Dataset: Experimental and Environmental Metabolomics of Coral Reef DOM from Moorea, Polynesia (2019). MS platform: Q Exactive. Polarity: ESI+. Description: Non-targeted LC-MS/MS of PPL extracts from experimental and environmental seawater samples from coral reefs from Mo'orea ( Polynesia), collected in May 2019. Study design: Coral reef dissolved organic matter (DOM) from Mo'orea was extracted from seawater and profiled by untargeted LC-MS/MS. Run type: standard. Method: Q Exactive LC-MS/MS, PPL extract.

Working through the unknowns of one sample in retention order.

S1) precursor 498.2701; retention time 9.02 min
LARGE:
81.070 [C6H9+]	93.070 [C7H9+]	95.049 [C6H7O+]	95.086 [C7H11+]	97.065 [C6H9O+]	105.070 [C8H9+]	107.086 [C8H11+]	109.065 [C7H9O+]	109.102 [C8H13+]	119.086 [C9H11+]	121.101 [C9H13+]	123.081 [C8H11O+]	133.101 [C10H13+]	135.081 [C9H11O+]	161.096 [C11H13O+]	173.096 [C12H13O+]	343.191	371.146	371.189	431.212	449.170	463.242
Interpretation: Best ion formula, uncertain: C25H40NO9+. Estimated probability 0.86.

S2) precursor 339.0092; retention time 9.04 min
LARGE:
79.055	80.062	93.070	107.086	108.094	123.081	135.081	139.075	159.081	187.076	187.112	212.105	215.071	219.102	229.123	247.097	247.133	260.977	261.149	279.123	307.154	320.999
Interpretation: Neutral losses: H2O to 320.999. Fragments with one fitting formula: 135.081 C9H11O+, 123.081 C8H11O+, 107.086 C8H11+, 93.070 C7H9+, 79.055 C6H7+. Formula: undetermined. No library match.

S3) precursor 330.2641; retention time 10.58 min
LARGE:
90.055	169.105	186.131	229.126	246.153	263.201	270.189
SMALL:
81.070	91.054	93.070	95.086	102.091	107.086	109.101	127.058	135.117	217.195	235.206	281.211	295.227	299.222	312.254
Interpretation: Best ion formula, uncertain: C18H36NO4+. Much of the strong signal is not assigned to this ion.
